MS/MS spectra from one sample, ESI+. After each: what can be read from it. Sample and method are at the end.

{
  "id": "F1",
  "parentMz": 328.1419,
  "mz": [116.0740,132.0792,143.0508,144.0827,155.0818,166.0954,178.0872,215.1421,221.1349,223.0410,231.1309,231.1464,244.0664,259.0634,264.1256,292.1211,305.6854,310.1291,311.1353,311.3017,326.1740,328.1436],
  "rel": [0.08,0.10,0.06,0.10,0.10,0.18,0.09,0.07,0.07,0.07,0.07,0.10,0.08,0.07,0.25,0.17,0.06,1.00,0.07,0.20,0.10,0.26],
  "ion": ["","","C10H7O+","C10H10N+","","","C10H12NO2+","","","","","","","","C14H18NO4+","C15H18NO5+","","C15H20NO6+","","","","C15H22NO7+ precursor"]
}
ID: C15H22NO7+; most likely C15H21NO7 as [M+H]+. No structure assigned. This scan alone may not settle the call. Eluted at 1.5 min.

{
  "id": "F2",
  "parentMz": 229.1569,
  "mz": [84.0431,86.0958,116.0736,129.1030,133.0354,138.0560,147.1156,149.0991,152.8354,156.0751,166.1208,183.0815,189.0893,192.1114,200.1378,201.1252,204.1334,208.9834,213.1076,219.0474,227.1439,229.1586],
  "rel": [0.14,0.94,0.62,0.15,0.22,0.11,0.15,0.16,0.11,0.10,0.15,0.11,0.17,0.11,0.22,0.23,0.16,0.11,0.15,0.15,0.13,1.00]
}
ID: Neutral losses: C2H4 to 201.1252. Eluted at 1.6 min.

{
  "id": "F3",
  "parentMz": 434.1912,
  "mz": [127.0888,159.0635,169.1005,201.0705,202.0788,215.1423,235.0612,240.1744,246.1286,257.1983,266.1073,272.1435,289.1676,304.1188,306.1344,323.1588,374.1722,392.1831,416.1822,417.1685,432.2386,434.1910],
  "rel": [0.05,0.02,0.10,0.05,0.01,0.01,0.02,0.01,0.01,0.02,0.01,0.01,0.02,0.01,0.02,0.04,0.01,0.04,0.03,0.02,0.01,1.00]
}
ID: Neutral losses: H2O to 416.1822, C2H2O to 392.1831, C2H4O2 to 374.1722. Eluted at 1.6 min.

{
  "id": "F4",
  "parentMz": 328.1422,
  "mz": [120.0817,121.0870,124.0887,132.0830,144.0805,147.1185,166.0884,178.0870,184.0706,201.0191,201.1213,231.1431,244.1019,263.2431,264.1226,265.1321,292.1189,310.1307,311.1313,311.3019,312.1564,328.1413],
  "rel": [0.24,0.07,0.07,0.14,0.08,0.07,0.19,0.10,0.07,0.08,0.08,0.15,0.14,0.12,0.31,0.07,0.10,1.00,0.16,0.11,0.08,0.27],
  "ion": ["C8H10N+","","","","C10H10N+","C11H15+","C9H12NO2+","C10H12NO2+","","","","","","","C14H18NO4+","","C15H18NO5+","C15H20NO6+","","","","C15H22NO7+ precursor"]
}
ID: C15H22NO7+; most likely C15H21NO7 as [M+H]+. No structure assigned. Eluted at 1.6 min.
Structure candidates for C15H21NO7 [M+H]+, most likely first: 14% O=CC(NC(Cc1ccccc1)C(=O)O)C(O)C(O)C(O)CO; 86% not listed

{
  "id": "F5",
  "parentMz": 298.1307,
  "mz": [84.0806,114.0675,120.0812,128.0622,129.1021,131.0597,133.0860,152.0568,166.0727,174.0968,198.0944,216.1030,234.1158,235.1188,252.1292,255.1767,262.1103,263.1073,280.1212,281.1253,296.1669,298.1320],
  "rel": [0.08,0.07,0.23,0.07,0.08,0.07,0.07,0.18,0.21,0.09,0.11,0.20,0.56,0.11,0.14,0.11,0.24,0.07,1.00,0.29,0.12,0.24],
  "ion": ["C5H10N+","","C8H10N+","","","","C6H13O3+","C4H10NO5+","C5H12NO5+","","","C13H14NO2+","","","","","C14H16NO4+","","C14H18NO5+","","","C14H20NO6+ precursor"]
}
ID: Tentative composition C14H20NO6+. Eluted at 1.6 min.

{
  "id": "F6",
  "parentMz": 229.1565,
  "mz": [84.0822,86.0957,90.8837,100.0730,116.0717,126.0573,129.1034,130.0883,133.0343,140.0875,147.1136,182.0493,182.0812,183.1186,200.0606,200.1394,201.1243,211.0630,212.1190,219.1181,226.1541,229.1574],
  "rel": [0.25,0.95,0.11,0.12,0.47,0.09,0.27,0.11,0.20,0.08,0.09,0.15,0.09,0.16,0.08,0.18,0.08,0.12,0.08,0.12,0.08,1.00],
  "ion": ["C5H10N+","C5H12N+","","","C5H10NO2+","","C6H13N2O+","","","","C6H15N2O2+","","","","","","C9H17N2O3+","","","","","C11H21N2O3+ precursor"]
}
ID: Tentative composition C11H21N2O3+. Eluted at 1.6 min.

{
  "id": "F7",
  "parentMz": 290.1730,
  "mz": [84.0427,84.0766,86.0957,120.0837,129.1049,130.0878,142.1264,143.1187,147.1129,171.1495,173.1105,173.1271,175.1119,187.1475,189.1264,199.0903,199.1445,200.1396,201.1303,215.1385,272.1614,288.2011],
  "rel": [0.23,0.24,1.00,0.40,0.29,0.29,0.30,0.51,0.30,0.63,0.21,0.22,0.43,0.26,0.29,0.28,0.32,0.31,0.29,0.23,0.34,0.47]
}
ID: Neutral losses: H2O to 272.1614. Ranked ion formulas (unconfirmed): C12H24N3O5+, score 0.60. The first would be C12H23N3O5 as [M+H]+. Assuming C12H24N3O5+: peaks explained: 272.1614 C12H22N3O4+, 215.1385 C10H19N2O3+, 200.1396 C9H18N3O2+, 199.1445 C10H19N2O2+, 171.1495 C9H19N2O+, 147.1129 C6H15N2O2+, 143.1187 C7H15N2O+, 130.0878 C6H12NO2+, 86.0957 C5H12N+. Eluted at 1.6 min.

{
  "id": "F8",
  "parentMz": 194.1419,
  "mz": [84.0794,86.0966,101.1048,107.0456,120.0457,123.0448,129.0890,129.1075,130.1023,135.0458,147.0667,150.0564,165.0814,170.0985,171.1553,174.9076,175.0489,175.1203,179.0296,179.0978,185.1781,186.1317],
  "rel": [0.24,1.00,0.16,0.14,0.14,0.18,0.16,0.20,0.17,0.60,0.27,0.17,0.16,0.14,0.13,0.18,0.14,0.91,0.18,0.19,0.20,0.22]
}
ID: Low-mass fragments fit 86.0966 C5H12N+. Commonly read as 86.0966 (leucine or isoleucine immonium), though other structures fit. Eluted at 1.6 min.

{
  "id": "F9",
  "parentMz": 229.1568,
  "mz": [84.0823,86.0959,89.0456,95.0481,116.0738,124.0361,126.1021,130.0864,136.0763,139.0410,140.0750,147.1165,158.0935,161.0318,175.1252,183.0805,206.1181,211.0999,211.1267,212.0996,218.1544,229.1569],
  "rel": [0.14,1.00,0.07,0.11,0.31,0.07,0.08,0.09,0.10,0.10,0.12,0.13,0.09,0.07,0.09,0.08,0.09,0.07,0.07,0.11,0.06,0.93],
  "ion": ["C5H10N+","C5H12N+","","","","","","C6H12NO2+","C8H10NO+","","","","","","C11H15N2+","","","","","","","C11H21N2O3+ precursor"]
}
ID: Tentative composition C11H21N2O3+. Class: Carboxylic acids and derivatives. Eluted at 1.6 min.

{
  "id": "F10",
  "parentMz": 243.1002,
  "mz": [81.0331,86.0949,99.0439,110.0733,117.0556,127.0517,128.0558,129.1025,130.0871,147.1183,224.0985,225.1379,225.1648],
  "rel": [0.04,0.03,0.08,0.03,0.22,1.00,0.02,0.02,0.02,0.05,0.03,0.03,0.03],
  "ion": ["C5H5O+","","C5H7O2+","","C5H9O3+ (*C1CC(O)C(CO)O1)","C5H7N2O2+ (*n1cc(C)c(=O)[nH]c1=O)","","","","","","",""]
}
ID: Likely Thymidine, Cc1cn(C2CC(O)C(CO)O2)c(=O)[nH]c1=O (C10H14N2O5, [M+H]+). Eluted at 1.6 min.
Structure candidates for C10H14N2O5 [M+H]+, most likely first: 82% Thymidine, Cc1cn(C2CC(O)C(CO)O2)c(=O)[nH]c1=O; 4% CC=C1C(=O)NC(=O)N1C1CC(O)C(CO)O1; 14% not listed

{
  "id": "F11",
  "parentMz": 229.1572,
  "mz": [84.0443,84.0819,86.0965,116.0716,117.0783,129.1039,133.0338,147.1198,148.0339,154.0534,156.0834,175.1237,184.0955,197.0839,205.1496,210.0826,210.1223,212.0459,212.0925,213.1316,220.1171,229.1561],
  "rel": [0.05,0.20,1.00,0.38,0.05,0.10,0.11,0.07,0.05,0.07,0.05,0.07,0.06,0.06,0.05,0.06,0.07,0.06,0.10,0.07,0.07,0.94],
  "ion": ["C4H6NO+","C5H10N+","C5H12N+","C5H10NO2+","","C6H13N2O+","","","","","","C11H15N2+","","","","","","","","","","C11H21N2O3+ precursor"]
}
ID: C11H21N2O3+; most likely C11H20N2O3 as [M+H]+. No structure assigned. Class: Carboxylic acids and derivatives. Eluted at 1.7 min.

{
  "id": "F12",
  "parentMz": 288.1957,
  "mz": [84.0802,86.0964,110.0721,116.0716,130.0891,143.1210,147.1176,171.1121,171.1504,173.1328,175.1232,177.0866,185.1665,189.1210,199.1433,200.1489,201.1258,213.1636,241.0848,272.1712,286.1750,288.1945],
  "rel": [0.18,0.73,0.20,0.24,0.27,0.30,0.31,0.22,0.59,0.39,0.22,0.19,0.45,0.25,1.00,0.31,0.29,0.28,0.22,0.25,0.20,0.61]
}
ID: Neutral losses: C2H5NO2 to 213.1636. Low-mass fragments fit 147.1176 C11H15+, 116.0716 C5H10NO2+, 86.0964 C5H12N+, 84.0802 C5H10N+. Commonly read as 86.0964 (leucine or isoleucine immonium), 84.0802 (lysine or pipecolate immonium), though other structures fit. Eluted at 1.7 min.

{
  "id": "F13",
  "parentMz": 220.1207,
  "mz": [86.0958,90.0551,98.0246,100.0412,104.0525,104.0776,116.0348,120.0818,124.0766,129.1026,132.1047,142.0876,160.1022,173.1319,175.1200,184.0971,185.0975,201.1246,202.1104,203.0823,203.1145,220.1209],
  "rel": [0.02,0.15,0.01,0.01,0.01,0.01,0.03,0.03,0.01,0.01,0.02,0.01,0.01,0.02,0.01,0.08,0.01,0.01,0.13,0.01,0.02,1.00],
  "ion": ["C5H12N+","C3H8NO2+","C4H4NO2+","","","","C4H6NO3+ (*C(=O)NCCC(=O)O)","C8H10N+","C7H10NO+","","","","","","","C9H14NO3+","","","","","","C9H18NO5+ precursor"]
}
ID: Likely pantothenic acid, CC(C)(CO)C(O)C(=O)NCCC(=O)O (C9H17NO5, [M+H]+). Eluted at 1.7 min.
Structure candidates for C9H17NO5 [M+H]+, most likely first: 89% pantothenic acid, CC(C)(CO)C(O)C(=O)NCCC(=O)O; 11% not listed

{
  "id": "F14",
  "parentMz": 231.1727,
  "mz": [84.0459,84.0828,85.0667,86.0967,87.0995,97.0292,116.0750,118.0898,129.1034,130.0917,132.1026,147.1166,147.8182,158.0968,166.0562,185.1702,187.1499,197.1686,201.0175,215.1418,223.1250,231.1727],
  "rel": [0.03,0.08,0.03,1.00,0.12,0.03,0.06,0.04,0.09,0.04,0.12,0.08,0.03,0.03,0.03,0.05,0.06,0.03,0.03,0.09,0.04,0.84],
  "ion": ["","","","C5H12N+","","","","","C6H13N2O+","","C6H14NO2+","","","","","","","","","C10H19N2O3+","","C11H23N2O3+ precursor"]
}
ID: C11H23N2O3+; most likely C11H22N2O3 as [M+H]+. No structure assigned. This scan alone may not settle the call. Eluted at 1.7 min.

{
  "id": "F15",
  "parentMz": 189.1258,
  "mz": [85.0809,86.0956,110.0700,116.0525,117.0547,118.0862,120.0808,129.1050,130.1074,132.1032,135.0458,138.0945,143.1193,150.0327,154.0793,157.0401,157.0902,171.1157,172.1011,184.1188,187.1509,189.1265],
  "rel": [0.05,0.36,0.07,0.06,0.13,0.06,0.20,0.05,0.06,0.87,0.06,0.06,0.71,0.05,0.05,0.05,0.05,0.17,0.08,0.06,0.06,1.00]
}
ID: Neutral losses: H2O to 171.1157. Eluted at 1.7 min.

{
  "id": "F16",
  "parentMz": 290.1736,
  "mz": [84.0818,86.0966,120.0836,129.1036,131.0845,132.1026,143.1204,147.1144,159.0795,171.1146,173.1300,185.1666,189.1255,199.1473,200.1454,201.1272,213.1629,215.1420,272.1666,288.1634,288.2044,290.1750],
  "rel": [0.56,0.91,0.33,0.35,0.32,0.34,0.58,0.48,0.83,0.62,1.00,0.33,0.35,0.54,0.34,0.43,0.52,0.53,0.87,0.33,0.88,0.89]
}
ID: Ion formula C12H24N3O5+; adduct and structure open. This scan alone may not settle the call. Eluted at 1.7 min.

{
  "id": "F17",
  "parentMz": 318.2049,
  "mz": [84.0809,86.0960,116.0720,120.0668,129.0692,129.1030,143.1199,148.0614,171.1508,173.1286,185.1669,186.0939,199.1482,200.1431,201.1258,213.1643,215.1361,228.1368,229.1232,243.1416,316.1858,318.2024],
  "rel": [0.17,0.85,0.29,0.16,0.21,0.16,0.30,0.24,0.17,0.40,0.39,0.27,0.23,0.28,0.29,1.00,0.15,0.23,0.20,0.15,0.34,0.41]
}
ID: Low-mass fragments fit 143.1199 C7H15N2O+, 120.0668 C4H10NO3+, 116.0720 C5H10NO2+, 86.0960 C5H12N+, 84.0809 C5H10N+. Commonly read as 86.0960 (leucine or isoleucine immonium), 84.0809 (lysine or pipecolate immonium), though other structures fit. Eluted at 1.7 min.

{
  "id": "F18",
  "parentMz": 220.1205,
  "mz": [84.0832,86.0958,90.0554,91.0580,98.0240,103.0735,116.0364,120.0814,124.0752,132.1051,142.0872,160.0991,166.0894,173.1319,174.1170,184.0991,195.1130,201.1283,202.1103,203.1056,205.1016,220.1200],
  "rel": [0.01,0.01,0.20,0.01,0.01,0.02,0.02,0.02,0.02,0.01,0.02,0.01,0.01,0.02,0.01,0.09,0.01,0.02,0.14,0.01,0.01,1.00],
  "ion": ["","C5H12N+","C3H8NO2+","","C4H4NO2+","","","C8H10N+","C7H10NO+","","C7H12NO2+","","","","","C9H14NO3+","","","","","","C9H18NO5+ precursor"]
}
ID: Likely pantothenic acid, CC(C)(CO)C(O)C(=O)NCCC(=O)O (C9H17NO5, [M+H]+). Class: Organooxygen compounds. This scan alone may not settle the call. Eluted at 1.7 min.
Structure candidates for C9H17NO5 [M+H]+, most likely first: 86% pantothenic acid, CC(C)(CO)C(O)C(=O)NCCC(=O)O; 14% not listed

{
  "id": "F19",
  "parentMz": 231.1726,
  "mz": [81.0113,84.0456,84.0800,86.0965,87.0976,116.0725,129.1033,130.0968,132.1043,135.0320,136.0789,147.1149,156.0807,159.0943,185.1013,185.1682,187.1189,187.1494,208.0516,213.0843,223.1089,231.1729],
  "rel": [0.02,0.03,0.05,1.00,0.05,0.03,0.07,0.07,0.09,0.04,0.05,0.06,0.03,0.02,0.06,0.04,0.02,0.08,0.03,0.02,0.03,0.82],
  "ion": ["","","C5H10N+","C5H12N+","","","C6H13N2O+","","","","","C6H15N2O2+","","","","","","","","","","C11H23N2O3+ precursor"]
}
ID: [M+H]+ of C11H22N2O3; probably ValylIsoleucine, CCC(C)C(NC(=O)C(N)C(C)C)C(=O)O or a near isomer. Class: Carboxylic acids and derivatives. This scan alone may not settle the call. Eluted at 1.7 min.

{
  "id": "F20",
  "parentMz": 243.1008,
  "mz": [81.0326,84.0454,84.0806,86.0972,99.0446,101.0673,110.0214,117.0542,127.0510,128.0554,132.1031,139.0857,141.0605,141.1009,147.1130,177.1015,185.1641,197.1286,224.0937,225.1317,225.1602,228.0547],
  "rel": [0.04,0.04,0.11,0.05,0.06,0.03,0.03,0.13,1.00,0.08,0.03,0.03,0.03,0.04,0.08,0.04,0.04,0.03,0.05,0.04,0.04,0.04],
  "ion": ["","C4H6NO+","C5H10N+","C5H12N+","C5H7O2+","","","C5H9O3+ (*C1CC(O)C(CO)O1)","C5H7N2O2+ (*n1cc(C)c(=O)[nH]c1=O)","","","","","","","","","","","","",""]
}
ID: Likely Thymidine, Cc1cn(C2CC(O)C(CO)O2)c(=O)[nH]c1=O (C10H14N2O5, [M+H]+). Class: Pyrimidine nucleosides. Eluted at 1.7 min.
Structure candidates for C10H14N2O5 [M+H]+, most likely first: 70% Thymidine, Cc1cn(C2CC(O)C(CO)O2)c(=O)[nH]c1=O; 30% not listed

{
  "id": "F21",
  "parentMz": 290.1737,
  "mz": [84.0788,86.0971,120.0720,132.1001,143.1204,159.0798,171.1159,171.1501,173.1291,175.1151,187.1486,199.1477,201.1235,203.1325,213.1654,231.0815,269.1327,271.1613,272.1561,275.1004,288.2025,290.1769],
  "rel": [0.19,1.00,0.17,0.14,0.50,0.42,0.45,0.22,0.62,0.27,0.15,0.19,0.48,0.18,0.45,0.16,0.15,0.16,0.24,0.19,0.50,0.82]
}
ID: Low-mass fragments fit 86.0971 C5H12N+. Commonly read as 86.0971 (leucine or isoleucine immonium), though other structures fit. Eluted at 1.7 min.

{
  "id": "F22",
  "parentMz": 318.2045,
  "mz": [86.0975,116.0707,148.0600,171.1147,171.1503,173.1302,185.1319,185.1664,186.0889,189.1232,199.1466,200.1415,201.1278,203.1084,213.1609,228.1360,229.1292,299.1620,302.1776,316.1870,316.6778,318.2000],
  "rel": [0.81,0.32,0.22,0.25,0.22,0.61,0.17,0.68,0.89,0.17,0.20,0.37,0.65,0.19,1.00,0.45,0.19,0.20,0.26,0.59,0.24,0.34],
  "ion": ["C5H12N+","C5H10NO2+","C5H10NO4+","C8H15N2O2+","C9H19N2O+","C8H17N2O2+","","C10H21N2O+","C7H12N3O3+","C8H17N2O3+","C10H19N2O2+","C9H18N3O2+","","C13H15O2+","C11H21N2O2+","C10H18N3O3+","","","","","",""]
}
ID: Tentative composition C14H28N3O5+. Another ion of the same compound would help confirm this. Eluted at 1.7 min.

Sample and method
Sample origin: Mus musculus
Mass spectrometer: maXis
Sample: antibiotics: none; treatment: normal chow diet; method: reverse phase C18, ESI positive, maXis Impact HD; time: 11 months; genotype: Cd8a knockout; strain: C57Bl/6; health: NASH, adenomas, CD8KO; extract: ethanol-water (9:1); material: feces
Data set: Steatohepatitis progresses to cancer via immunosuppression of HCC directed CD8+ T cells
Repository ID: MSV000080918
